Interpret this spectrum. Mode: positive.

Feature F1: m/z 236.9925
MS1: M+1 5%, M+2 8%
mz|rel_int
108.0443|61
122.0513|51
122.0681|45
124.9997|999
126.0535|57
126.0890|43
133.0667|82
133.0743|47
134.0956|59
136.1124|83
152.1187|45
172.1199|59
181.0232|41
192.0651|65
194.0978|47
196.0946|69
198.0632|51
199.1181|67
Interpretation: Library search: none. Formula: undetermined. Retention 653 s. Energy setting: 15.

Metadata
Instrument: Waters SYNAPT G2-S
